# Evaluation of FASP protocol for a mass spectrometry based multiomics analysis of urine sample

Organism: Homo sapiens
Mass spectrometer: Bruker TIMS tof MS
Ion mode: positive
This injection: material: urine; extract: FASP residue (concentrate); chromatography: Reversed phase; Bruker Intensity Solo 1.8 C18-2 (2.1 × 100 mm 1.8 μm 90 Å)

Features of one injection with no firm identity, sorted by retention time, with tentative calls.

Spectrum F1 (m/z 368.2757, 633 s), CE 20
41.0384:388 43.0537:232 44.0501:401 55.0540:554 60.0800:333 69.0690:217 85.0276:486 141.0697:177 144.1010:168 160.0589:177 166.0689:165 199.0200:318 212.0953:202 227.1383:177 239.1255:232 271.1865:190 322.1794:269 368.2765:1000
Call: Ion formula probably C21H38NO4+. Likely class: Fatty Acyls. The spectrum may be mixed.
Peak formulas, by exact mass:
41.0384 = C3H5+
43.0537 = C3H7+
44.0501 = C2H6N+
55.0540 = C4H7+
60.0800 = C3H10N+
69.0690 = C5H9+
85.0276 = C4H5O2+
141.0697 = C11H9+
144.1010 = C7H14NO2+
160.0589 = C6H10NO4+
239.1255 = C13H19O4+
368.2765 = C21H38NO4+ (precursor)

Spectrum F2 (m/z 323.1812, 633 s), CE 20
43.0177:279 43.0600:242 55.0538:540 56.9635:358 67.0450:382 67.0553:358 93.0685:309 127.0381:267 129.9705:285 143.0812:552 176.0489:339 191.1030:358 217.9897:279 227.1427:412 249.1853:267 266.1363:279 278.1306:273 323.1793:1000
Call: Fragments with one fitting formula: 127.0381 C6H7O3+, 55.0538 C4H7+, 43.0177 C2H3O+.

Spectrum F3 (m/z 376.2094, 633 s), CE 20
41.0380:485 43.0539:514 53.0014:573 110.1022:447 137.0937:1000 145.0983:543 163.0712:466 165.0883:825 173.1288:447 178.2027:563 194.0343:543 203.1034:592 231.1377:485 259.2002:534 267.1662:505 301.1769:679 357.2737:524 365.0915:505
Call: Ion formula probably C21H30NO5+. A better scan would help confirm this. Some main peaks are unassigned, so the spectrum may be mixed.

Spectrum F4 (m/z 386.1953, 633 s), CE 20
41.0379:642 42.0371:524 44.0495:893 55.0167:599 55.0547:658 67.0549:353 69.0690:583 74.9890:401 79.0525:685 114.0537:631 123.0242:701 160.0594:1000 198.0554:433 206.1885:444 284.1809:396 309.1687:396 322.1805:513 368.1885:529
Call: Losses from the precursor: CH2O2 + H2O to 322.1805. Fragments with one fitting formula: 160.0594 C6H10NO4+, 114.0537 C5H8NO2+, 69.0690 C5H9+, 44.0495 C2H6N+, 41.0379 C3H5+.

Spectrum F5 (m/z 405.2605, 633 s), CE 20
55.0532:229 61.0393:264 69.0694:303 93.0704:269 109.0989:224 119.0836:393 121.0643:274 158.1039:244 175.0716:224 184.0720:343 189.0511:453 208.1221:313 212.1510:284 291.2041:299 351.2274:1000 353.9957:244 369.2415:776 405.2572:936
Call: Losses from the precursor: 2 H2O to 369.2415. Fragments with one fitting formula: 121.0643 C8H9O+, 69.0694 C5H9+.

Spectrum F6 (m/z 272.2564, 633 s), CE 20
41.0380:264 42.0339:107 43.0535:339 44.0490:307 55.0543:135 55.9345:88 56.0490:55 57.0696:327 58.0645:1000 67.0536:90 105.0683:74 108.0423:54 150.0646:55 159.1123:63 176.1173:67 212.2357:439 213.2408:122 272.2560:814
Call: Ion formula C16H34NO2+; adduct and structure open. A better scan would help confirm this.
Peak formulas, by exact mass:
41.0380 = C3H5+
42.0339 = C2H4N+
43.0535 = C3H7+
44.0490 = C2H6N+
55.0543 = C4H7+
56.0490 = C3H6N+
57.0696 = C4H9+
58.0645 = C3H8N+
67.0536 = C5H7+
105.0683 = C8H9+
212.2357 = C14H30N+
272.2560 = C16H34NO2+ (precursor)

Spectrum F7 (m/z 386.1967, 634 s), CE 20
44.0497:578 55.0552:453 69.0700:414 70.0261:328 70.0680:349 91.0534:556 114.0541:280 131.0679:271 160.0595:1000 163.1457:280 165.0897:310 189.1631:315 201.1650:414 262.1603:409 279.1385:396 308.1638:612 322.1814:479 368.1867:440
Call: Ranked ion formulas (unconfirmed): C19H32NO5S+ (55% of fragment height). Losses from the precursor: H2O to 368.1867, CH2O2 + H2O to 322.1814. Fragments with one fitting formula: 160.0595 C6H10NO4+, 114.0541 C5H8NO2+, 91.0534 C7H7+, 44.0497 C2H6N+. Commonly read as 91.0534 (benzyl or tropylium), though other structures fit.

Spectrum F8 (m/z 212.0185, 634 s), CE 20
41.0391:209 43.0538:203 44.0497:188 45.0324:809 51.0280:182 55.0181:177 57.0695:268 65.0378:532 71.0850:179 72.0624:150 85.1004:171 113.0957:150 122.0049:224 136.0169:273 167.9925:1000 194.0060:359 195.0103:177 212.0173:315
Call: Tentatively 2-(1,3-benzothiazol-2-ylsulfanyl)ethanol, OCCSc1nc2ccccc2s1 (C9H9NOS2, [M+H]+). A better scan would help confirm this.
Peak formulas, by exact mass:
41.0391 = C3H5+
43.0538 = C3H7+
44.0497 = C2H6N+
45.0324 = C2H5O+
55.0181 = C3H3O+
65.0378 = C5H5+
122.0049 = C6H4NS+
167.9925 = C7H6NS2+
212.0173 = C9H10NOS2+ (precursor)
Structure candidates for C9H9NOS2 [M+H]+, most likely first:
2-(1,3-benzothiazol-2-ylsulfanyl)ethanol, OCCSc1nc2ccccc2s1, p=0.58
none of these, p=0.42

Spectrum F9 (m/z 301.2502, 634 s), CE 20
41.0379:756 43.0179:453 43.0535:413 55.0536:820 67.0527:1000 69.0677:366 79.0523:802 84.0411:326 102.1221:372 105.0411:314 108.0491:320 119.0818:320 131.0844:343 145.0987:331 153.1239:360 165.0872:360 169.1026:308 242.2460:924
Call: Ion formula C21H33O+; adduct and structure open. A better scan would help confirm this. Some main peaks are unassigned, so the spectrum may be mixed.

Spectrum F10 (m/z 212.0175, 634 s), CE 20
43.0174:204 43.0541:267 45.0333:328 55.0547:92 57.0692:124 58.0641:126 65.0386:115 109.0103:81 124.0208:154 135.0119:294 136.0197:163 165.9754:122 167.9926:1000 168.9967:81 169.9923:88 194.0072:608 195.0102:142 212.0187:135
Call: Tentatively 2-(1,3-benzothiazol-2-ylsulfanyl)ethanol, OCCSc1nc2ccccc2s1 (C9H9NOS2, [M+H]+).
Peak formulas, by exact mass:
43.0174 = C2H3O+
43.0541 = C3H7+
45.0333 = C2H5O+
55.0547 = C4H7+
65.0386 = C5H5+
109.0103 = C6H5S+
124.0208 = C6H6NS+
135.0119 = C7H5NS+•
136.0197 = C7H6NS+
167.9926 = C7H6NS2+
194.0072 = C9H8NS2+
212.0187 = C9H10NOS2+ (precursor)
Structure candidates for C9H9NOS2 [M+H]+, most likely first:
2-(1,3-benzothiazol-2-ylsulfanyl)ethanol, OCCSc1nc2ccccc2s1, p=0.61
none of these, p=0.39

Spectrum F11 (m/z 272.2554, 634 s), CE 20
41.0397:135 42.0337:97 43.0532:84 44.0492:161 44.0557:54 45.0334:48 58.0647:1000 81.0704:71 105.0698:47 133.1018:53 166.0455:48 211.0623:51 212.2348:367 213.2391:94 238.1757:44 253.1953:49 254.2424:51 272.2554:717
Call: Ion formula probably C16H34NO2+.
Peak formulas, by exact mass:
42.0337 = C2H4N+
43.0532 = C3H7+
44.0492 = C2H6N+
45.0334 = C2H5O+
58.0647 = C3H8N+
105.0698 = C8H9+
212.2348 = C14H30N+
272.2554 = C16H34NO2+ (precursor)

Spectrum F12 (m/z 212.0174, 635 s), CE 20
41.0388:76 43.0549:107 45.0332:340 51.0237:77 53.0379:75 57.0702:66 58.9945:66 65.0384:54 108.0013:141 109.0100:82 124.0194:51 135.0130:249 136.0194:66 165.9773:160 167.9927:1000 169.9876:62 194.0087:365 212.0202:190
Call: Tentatively 2-(1,3-benzothiazol-2-ylsulfanyl)ethanol, OCCSc1nc2ccccc2s1 (C9H9NOS2, [M+H]+).
Peak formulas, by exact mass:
41.0388 = C3H5+
43.0549 = C3H7+
45.0332 = C2H5O+
53.0379 = C4H5+
58.9945 = C2H3S+
65.0384 = C5H5+
108.0013 = C6H4S+•
109.0100 = C6H5S+
135.0130 = C7H5NS+•
165.9773 = C7H4NS2+
167.9927 = C7H6NS2+
194.0087 = C9H8NS2+
212.0202 = C9H10NOS2+ (precursor)
Structure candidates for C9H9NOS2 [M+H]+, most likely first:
2-(1,3-benzothiazol-2-ylsulfanyl)ethanol, OCCSc1nc2ccccc2s1, p=0.61
none of these, p=0.39

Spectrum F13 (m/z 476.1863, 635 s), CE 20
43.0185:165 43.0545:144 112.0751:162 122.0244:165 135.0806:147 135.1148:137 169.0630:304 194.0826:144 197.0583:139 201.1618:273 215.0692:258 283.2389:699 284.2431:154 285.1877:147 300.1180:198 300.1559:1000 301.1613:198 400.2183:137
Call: Losses from the precursor: C6H8O6 to 300.1559. Fragments with one fitting formula: 112.0751 C6H10NO+.

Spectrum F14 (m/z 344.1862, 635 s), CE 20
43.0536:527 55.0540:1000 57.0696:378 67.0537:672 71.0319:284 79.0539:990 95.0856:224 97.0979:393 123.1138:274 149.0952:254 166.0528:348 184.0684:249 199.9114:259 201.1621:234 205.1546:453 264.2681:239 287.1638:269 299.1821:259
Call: Ranked ion formulas (unconfirmed): C17H30NO4S+ (43% of fragment height). Fragments with one fitting formula: 149.0952 C10H13O+, 79.0539 C6H7+, 67.0537 C5H7+, 57.0696 C4H9+, 55.0540 C4H7+, 43.0536 C3H7+.

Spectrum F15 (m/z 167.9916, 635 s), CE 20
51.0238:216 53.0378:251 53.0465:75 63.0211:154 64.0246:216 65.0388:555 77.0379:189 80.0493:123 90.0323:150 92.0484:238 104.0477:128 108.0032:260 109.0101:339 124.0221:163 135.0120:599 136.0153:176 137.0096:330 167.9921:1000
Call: Ion formula C7H6NS2+; adduct and structure open. Possibly formed in the source.

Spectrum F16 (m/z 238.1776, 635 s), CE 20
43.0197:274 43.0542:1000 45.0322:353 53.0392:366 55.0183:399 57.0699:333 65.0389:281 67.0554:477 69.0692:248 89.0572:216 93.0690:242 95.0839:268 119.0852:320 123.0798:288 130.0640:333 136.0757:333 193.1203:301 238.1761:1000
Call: Losses from the precursor: C2H7N to 193.1203. Fragments with one fitting formula: 123.0798 C8H11O+, 93.0690 C7H9+, 69.0692 C5H9+, 57.0699 C4H9+, 43.0542 C3H7+.

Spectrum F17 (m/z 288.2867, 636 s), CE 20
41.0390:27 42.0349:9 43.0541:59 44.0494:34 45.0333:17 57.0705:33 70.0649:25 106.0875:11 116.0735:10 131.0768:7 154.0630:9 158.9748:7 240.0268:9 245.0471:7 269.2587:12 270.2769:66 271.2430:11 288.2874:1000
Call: Ion formula probably C17H38NO2+.
Peak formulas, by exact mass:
41.0390 = C3H5+
43.0541 = C3H7+
44.0494 = C2H6N+
45.0333 = C2H5O+
57.0705 = C4H9+
70.0649 = C4H8N+
270.2769 = C17H36NO+
288.2874 = C17H38NO2+ (precursor)

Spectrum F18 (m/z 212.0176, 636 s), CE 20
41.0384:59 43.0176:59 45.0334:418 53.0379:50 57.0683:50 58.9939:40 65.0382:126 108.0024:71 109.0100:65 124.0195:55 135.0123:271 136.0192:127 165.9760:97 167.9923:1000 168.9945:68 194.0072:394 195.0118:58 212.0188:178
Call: Tentatively 2-(1,3-benzothiazol-2-ylsulfanyl)ethanol, OCCSc1nc2ccccc2s1 (C9H9NOS2, [M+H]+). Likely class: Benzothiazoles.
Peak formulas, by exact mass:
41.0384 = C3H5+
43.0176 = C2H3O+
45.0334 = C2H5O+
53.0379 = C4H5+
58.9939 = C2H3S+
65.0382 = C5H5+
109.0100 = C6H5S+
135.0123 = C7H5NS+•
165.9760 = C7H4NS2+
167.9923 = C7H6NS2+
194.0072 = C9H8NS2+
212.0188 = C9H10NOS2+ (precursor)
Structure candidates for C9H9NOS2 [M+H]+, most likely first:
2-(1,3-benzothiazol-2-ylsulfanyl)ethanol, OCCSc1nc2ccccc2s1, p=0.63
none of these, p=0.37

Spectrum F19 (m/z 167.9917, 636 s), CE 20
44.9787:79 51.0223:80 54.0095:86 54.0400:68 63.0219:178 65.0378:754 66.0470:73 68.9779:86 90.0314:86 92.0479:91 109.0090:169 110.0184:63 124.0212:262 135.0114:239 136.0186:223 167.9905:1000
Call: Unknown.

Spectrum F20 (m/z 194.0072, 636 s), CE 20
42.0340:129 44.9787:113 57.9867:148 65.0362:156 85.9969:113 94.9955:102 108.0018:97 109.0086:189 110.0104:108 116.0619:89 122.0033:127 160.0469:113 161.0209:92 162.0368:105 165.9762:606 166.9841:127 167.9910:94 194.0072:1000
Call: Tentatively 2-(1,3-benzothiazol-2-ylsulfanyl)ethanol, OCCSc1nc2ccccc2s1 (C9H9NOS2, [M+H-H2O]+). Likely class: Benzothiazoles. This ion alone may not settle the call.
Peak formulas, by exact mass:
42.0340 = C2H4N+
44.9787 = CHS+
108.0018 = C6H4S+•
116.0619 = C9H8+•
162.0368 = C9H8NS+
165.9762 = C7H4NS2+
166.9841 = C7H5NS2+•
194.0072 = C9H8NS2+ (precursor)

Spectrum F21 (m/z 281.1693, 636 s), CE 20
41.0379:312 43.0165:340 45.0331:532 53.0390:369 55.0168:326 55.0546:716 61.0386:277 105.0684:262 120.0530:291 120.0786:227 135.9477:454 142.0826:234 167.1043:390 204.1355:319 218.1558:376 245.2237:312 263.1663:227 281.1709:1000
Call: Ion formula probably C14H26NaO4+. This spectrum alone may not be enough to confirm it.

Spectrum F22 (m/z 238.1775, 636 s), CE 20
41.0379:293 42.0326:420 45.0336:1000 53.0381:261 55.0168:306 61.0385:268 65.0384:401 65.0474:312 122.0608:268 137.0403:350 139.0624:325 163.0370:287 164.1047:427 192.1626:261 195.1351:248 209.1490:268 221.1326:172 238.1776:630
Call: Ion formula probably C14H24NO2+. A better scan would help confirm this.
Peak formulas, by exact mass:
41.0379 = C3H5+
42.0326 = C2H4N+
45.0336 = C2H5O+
53.0381 = C4H5+
55.0168 = C3H3O+
65.0384 = C5H5+
139.0624 = C7H9NO2+•
238.1776 = C14H24NO2+ (precursor)

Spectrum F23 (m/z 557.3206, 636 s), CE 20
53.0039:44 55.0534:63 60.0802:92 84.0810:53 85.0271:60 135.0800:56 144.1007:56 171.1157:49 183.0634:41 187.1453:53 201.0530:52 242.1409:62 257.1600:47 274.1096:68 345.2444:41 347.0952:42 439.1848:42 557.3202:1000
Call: Fragments with one fitting formula: 171.1157 C13H15+, 144.1007 C7H14NO2+, 135.0800 C9H11O+, 60.0802 C3H10N+, 55.0534 C4H7+.

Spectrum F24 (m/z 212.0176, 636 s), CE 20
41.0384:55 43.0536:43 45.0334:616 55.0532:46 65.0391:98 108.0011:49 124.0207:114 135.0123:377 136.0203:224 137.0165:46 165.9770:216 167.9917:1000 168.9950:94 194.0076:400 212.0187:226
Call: Tentatively 2-(1,3-benzothiazol-2-ylsulfanyl)ethanol, OCCSc1nc2ccccc2s1 (C9H9NOS2, [M+H]+). Likely class: Benzothiazoles.
Peak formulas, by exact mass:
41.0384 = C3H5+
43.0536 = C3H7+
45.0334 = C2H5O+
55.0532 = C4H7+
65.0391 = C5H5+
124.0207 = C6H6NS+
135.0123 = C7H5NS+•
136.0203 = C7H6NS+
165.9770 = C7H4NS2+
167.9917 = C7H6NS2+
194.0076 = C9H8NS2+
212.0187 = C9H10NOS2+ (precursor)
Structure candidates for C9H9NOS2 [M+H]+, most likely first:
2-(1,3-benzothiazol-2-ylsulfanyl)ethanol, OCCSc1nc2ccccc2s1, p=0.63
none of these, p=0.37

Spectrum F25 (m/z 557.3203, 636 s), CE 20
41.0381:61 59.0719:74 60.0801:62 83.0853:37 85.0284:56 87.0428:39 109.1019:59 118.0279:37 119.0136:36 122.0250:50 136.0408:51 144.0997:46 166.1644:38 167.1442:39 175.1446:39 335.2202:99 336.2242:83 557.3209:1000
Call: Fragments with one fitting formula: 83.0853 C6H11+, 60.0801 C3H10N+, 41.0381 C3H5+.
